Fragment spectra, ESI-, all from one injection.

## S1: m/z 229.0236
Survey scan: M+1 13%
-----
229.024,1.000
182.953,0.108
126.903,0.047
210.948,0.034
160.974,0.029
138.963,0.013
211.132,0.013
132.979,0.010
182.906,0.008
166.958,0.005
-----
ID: Likely inorganic or metal-containing ion. Elutes at 23.2 min. Collision energy 25.

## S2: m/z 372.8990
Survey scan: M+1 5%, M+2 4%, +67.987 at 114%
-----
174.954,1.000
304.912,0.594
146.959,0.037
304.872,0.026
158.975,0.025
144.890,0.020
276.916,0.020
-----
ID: Likely inorganic or metal-containing ion. Elutes at 23.2 min. Collision energy 25.

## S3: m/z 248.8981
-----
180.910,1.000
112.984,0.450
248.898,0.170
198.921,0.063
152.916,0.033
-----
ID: Likely inorganic or metal-containing ion. The spectrum may be mixed. Elutes at 23.2 min. Collision energy 25.

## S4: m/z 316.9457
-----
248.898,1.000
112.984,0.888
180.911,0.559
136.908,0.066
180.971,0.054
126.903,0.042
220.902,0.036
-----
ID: Likely inorganic or metal-containing ion. The spectrum may be mixed. Elutes at 23.2 min. Collision energy 25.

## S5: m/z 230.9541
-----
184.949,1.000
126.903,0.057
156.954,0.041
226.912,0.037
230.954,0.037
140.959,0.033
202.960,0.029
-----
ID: Likely inorganic or metal-containing ion. Elutes at 23.2 min. Collision energy 25.

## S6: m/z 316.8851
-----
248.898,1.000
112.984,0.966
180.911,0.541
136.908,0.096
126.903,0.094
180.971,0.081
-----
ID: Likely inorganic or metal-containing ion. The spectrum may be mixed. Elutes at 23.2 min. Collision energy 25.

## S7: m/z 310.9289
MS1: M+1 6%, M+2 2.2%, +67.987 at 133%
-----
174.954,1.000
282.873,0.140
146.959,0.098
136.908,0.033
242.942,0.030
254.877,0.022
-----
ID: Likely inorganic or metal-containing ion. Elutes at 23.2 min. Collision energy 25.

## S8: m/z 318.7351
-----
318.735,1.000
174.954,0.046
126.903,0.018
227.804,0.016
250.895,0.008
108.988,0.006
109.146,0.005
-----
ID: Likely inorganic or metal-containing ion. Elutes at 23.2 min. Collision energy 25.

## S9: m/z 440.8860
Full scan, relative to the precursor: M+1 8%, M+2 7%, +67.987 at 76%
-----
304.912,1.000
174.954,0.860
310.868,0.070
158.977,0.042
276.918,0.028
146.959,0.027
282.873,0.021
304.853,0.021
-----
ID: Likely inorganic or metal-containing ion. This scan alone may not settle the call. Elutes at 23.2 min. Collision energy 25.

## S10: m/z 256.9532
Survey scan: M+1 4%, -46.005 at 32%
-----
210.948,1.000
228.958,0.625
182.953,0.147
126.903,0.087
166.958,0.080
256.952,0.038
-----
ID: Likely inorganic or metal-containing ion. Elutes at 23.2 min. Collision energy 25.

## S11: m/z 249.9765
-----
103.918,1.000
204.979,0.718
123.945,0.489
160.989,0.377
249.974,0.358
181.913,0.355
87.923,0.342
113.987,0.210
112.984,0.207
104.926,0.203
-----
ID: Likely inorganic or metal-containing ion. Elutes at 23.2 min. Collision energy 25.

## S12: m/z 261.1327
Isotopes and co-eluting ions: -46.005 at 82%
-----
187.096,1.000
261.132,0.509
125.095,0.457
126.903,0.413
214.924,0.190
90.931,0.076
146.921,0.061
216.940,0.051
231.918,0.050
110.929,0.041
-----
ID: Composition C12H21O6-; not identified further. This scan alone may not settle the call. Elutes at 23.2 min. Collision energy 25.
Assigned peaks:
261.132: C12H21O6- precursor
187.096: C9H15O4- loss of C3H6O2
125.095: C8H13O-

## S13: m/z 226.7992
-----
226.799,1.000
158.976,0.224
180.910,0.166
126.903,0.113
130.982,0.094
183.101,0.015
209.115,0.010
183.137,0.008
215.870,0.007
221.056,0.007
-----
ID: Likely inorganic or metal-containing ion. Elutes at 23.2 min. Collision energy 25.

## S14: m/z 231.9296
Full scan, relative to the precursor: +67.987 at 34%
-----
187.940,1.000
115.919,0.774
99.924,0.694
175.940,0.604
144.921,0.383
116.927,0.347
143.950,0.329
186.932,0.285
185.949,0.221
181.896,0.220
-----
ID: Likely inorganic or metal-containing ion. Elutes at 23.2 min. Collision energy 25.

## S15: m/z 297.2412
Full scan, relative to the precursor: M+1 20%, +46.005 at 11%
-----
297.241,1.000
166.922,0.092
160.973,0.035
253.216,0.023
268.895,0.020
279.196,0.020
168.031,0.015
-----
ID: Composition C18H33O3-; not identified further. This scan alone may not settle the call. Elutes at 23.2 min. Collision energy 25.

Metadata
MS platform: Thermo Q Exactive Plus Orbitrap
Sample metadata: run type: pooled QC; method: negative mode, reversed phase C18; chromatography: Reversed phase; ACQUITY UPLC CSH C18 (100 x 2.1mm,1.7um); material: Liver
Dataset: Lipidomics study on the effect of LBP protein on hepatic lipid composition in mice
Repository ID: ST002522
